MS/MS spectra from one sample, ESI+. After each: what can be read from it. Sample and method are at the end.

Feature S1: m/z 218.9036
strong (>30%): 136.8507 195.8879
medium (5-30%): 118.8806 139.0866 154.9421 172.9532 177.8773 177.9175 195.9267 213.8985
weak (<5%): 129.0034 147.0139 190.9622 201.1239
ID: Reads as inorganic or metal-containing ion. Elutes at 0.7 min.

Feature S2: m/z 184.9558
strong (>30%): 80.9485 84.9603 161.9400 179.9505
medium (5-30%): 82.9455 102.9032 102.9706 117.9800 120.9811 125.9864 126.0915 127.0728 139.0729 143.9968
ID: Reads as inorganic or metal-containing ion. Elutes at 0.7 min.

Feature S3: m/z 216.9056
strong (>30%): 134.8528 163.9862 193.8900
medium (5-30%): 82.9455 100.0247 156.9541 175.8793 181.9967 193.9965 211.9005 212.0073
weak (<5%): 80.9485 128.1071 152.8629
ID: Reads as inorganic or metal-containing ion. Elutes at 0.7 min.

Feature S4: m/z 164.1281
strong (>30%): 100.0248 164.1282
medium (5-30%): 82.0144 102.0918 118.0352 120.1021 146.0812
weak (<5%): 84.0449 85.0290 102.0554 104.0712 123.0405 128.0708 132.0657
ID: Ion C7H18NO3+, likely [M]+ of C7H18NO3; structure open. Elutes at 0.7 min.

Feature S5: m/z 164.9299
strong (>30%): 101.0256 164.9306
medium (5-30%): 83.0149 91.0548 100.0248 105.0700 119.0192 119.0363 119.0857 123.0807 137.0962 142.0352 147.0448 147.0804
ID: No confident formula. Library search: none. Elutes at 0.7 min.

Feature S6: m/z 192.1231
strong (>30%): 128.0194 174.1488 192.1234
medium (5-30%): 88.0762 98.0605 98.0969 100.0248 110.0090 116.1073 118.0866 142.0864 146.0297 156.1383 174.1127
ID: Best ion formula, uncertain: C8H18NO4+. Some main peaks are unassigned, so the spectrum may be mixed. Elutes at 0.7 min.

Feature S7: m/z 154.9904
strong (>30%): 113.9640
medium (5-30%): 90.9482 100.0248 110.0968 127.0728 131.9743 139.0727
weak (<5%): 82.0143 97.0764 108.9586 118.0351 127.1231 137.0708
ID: Reads as iron adduct ion (FeC4H7N2O+). Elutes at 0.7 min.

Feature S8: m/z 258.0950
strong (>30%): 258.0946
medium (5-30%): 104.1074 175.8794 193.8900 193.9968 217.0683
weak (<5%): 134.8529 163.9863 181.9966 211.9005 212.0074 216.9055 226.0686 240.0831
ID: Ion formula C9H17NNaO6+; adduct and structure open. Another ion of the same compound would help confirm this. Elutes at 0.8 min.

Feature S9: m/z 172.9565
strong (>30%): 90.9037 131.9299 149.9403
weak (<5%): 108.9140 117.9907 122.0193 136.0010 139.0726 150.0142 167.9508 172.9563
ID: Reads as inorganic or metal-containing ion. Elutes at 0.8 min.

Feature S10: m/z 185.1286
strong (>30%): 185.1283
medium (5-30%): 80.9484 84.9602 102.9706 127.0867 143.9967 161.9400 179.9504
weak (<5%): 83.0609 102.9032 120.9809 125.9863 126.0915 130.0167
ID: Best ion formula, uncertain: C9H17N2O2+. This spectrum alone may not be enough to confirm it. Elutes at 0.8 min.

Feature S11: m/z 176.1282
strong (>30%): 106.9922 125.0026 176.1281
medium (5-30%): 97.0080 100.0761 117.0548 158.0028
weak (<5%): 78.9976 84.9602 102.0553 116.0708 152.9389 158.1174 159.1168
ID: Ion formula C8H18NO3+; adduct and structure open. A better scan would help confirm this. Some main peaks are unassigned, so the spectrum may be mixed. Elutes at 0.8 min.

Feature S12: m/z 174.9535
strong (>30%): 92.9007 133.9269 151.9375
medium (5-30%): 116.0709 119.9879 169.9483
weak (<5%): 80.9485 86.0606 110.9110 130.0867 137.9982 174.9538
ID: Reads as inorganic or metal-containing ion. Elutes at 0.8 min.

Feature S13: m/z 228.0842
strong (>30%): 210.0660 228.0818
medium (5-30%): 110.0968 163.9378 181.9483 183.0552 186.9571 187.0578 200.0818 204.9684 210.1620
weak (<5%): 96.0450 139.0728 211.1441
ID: No confident formula. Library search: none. Elutes at 0.8 min.

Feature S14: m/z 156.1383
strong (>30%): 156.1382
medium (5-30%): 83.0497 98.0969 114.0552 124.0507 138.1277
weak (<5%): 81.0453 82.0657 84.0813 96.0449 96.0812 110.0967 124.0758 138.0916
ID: Ion C9H18NO+, likely [M+H]+ of C9H17NO; structure open. Elutes at 0.9 min.
Annotated peaks: 82.0657 = C5H8N+ loss of C4H10O; 83.0497 = C5H7O+ loss of C4H11N; 84.0813 = C5H10N+ loss of C4H8O; 96.0812 = C6H10N+ loss of C3H8O; 98.0969 = C6H12N+ loss of C3H6O; 110.0967 = C7H12N+ loss of C2H6O; 138.1277 = C9H16N+ loss of H2O; 156.1382 = C9H18NO+ precursor

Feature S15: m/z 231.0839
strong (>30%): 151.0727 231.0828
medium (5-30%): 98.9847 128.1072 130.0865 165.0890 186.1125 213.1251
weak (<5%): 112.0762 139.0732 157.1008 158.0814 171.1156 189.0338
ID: No confident formula. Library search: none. Elutes at 0.9 min.

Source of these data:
Source given for the study: environmental samples
MS platform: Q Exactive
Preparation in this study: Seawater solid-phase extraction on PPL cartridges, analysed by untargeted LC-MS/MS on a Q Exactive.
Material: coastal sea water DOM
Extract: PPL solid-phase extraction
Study: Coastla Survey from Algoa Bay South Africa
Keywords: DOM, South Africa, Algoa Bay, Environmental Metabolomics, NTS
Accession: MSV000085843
